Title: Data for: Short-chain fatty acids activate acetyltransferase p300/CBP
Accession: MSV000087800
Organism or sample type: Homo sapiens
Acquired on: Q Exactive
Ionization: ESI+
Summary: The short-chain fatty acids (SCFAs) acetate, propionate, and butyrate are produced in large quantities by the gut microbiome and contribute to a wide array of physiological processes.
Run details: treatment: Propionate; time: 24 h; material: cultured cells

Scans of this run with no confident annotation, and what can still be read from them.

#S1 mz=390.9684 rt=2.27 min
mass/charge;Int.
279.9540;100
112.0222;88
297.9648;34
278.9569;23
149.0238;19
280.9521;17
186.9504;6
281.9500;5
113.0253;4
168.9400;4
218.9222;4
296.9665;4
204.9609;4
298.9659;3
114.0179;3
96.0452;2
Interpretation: Likely inorganic or metal-containing ion.

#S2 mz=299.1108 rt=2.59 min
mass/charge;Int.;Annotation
299.1109;100;precursor
211.0584;12;C8H12NaO5+ loss of C4H8O2
271.0797;7;C10H16NaO7+ loss of C2H4
225.0741;7;C9H14NaO5+ loss of C3H6O2
272.0819;2;
260.9785;2;
182.2363;1;
88.9605;1;
51.9960;1;
64.0856;1;
50.9561;1;
66.8865;1;
53.8975;1;
Interpretation: Tentatively Triethyl citrate, CCOC(=O)CC(O)(CC(=O)OCC)C(=O)OCC (C12H20O7, [M+Na]+). This scan alone may not settle the call.
Ranked candidates for C12H20O7 [M+Na]+: Triethyl citrate, CCOC(=O)CC(O)(CC(=O)OCC)C(=O)OCC: 0.51 | something else: 0.49

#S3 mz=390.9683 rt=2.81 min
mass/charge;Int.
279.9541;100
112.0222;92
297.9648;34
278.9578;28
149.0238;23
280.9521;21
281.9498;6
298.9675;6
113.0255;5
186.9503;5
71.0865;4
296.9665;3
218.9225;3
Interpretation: Likely inorganic or metal-containing ion.

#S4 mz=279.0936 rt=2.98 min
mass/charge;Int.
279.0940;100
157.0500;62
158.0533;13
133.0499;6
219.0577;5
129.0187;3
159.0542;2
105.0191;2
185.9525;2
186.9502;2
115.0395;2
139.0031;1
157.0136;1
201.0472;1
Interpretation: Best ion formula, uncertain: C18H16OP+.

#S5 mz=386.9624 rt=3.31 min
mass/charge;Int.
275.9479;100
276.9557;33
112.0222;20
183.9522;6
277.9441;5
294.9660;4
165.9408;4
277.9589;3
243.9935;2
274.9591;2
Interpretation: Likely inorganic or metal-containing ion.

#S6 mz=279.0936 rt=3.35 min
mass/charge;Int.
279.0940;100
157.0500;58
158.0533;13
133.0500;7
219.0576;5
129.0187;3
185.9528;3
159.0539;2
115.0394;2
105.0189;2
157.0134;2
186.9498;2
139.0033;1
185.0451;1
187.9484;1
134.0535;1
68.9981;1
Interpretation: Best ion formula, uncertain: C18H16OP+.

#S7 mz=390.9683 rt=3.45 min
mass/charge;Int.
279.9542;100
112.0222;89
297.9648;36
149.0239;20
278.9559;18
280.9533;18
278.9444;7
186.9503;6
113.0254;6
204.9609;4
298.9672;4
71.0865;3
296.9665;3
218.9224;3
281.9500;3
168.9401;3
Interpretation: Likely inorganic or metal-containing ion.

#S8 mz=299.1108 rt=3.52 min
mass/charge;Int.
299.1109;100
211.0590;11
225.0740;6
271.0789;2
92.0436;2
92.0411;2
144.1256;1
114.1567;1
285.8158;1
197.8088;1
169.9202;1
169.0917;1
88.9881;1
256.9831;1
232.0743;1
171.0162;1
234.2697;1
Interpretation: Tentatively Triethyl citrate, CCOC(=O)CC(O)(CC(=O)OCC)C(=O)OCC (C12H20O7, [M+Na]+).

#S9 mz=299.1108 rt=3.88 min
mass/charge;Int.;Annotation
299.1110;100;precursor
211.0583;12;C8H12NaO5+ loss of C4H8O2
271.0799;10;C10H16NaO7+ loss of C2H4
225.0739;2;C9H14NaO5+ loss of C3H6O2
187.1431;2;
92.0425;1;
195.8519;1;
179.0522;1;
86.0057;1;
76.8969;1;
58.9655;1;
71.0075;1;
68.9672;1;
53.0364;1;
Interpretation: [M+Na]+ of C12H20O7, probably Triethyl citrate, CCOC(=O)CC(O)(CC(=O)OCC)C(=O)OCC. This scan alone may not settle the call.
Ranked candidates for C12H20O7 [M+Na]+: Triethyl citrate, CCOC(=O)CC(O)(CC(=O)OCC)C(=O)OCC: 0.83 | something else: 0.17

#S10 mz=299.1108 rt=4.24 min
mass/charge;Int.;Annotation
299.1108;100;precursor
211.0585;10;C8H12NaO5+ loss of C4H8O2
271.0796;9;C10H16NaO7+ loss of C2H4
225.0740;5;C9H14NaO5+ loss of C3H6O2
92.0436;2;
194.8542;1;
60.0377;1;
66.0246;1;
106.1221;1;
59.9009;1;
65.0297;1;
Interpretation: [M+Na]+ of C12H20O7, probably Triethyl citrate, CCOC(=O)CC(O)(CC(=O)OCC)C(=O)OCC.
Ranked candidates for C12H20O7 [M+Na]+: Triethyl citrate, CCOC(=O)CC(O)(CC(=O)OCC)C(=O)OCC: 0.90 | something else: 0.10

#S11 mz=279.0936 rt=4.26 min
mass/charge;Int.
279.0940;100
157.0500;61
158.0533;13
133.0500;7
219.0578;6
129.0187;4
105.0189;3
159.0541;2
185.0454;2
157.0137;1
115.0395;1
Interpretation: Best ion formula, uncertain: C18H16OP+.

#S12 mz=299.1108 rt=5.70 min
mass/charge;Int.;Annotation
299.1109;100;precursor
211.0588;13;C8H12NaO5+ loss of C4H8O2
271.0797;7;C10H16NaO7+ loss of C2H4
92.0432;2;
225.0741;1;C9H14NaO5+ loss of C3H6O2
66.0933;1;
172.0872;1;
102.0792;1;
70.0364;1;
167.1704;1;
58.0784;1;
54.9667;1;
Interpretation: [M+Na]+ of C12H20O7, probably Triethyl citrate, CCOC(=O)CC(O)(CC(=O)OCC)C(=O)OCC.
Ranked candidates for C12H20O7 [M+Na]+: Triethyl citrate, CCOC(=O)CC(O)(CC(=O)OCC)C(=O)OCC: 0.89 | something else: 0.11

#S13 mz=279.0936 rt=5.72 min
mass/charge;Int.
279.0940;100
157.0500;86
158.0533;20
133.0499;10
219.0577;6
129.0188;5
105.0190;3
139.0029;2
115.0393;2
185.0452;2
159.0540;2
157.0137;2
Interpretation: Best ion formula, uncertain: C18H16OP+. Some main peaks are unassigned, so the spectrum may be mixed.

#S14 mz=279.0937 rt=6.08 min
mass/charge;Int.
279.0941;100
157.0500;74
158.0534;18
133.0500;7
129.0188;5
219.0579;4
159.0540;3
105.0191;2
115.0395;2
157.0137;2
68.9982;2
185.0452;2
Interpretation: Best ion formula, uncertain: C18H16OP+.

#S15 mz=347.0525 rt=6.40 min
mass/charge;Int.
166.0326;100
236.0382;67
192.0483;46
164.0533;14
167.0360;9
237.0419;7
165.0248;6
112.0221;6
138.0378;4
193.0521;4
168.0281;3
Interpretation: Ranked ion formulas (unconfirmed): C16H15N2O3S2+ (84% of fragment height).

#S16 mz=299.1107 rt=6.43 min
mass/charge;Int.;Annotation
299.1109;100;precursor
211.0583;11;C8H12NaO5+ loss of C4H8O2
271.0793;7;C10H16NaO7+ loss of C2H4
225.0744;3;C9H14NaO5+ loss of C3H6O2
89.0607;2;C4H9O2+ (piece *CC(=O)OCC)
192.0432;2;
155.8724;2;
157.9871;2;
70.0022;1;
58.0663;1;
Interpretation: [M+Na]+ of C12H20O7, probably Triethyl citrate, CCOC(=O)CC(O)(CC(=O)OCC)C(=O)OCC. Likely class: Carboxylic acids and derivatives.
Ranked candidates for C12H20O7 [M+Na]+: Triethyl citrate, CCOC(=O)CC(O)(CC(=O)OCC)C(=O)OCC: 0.89 | something else: 0.11
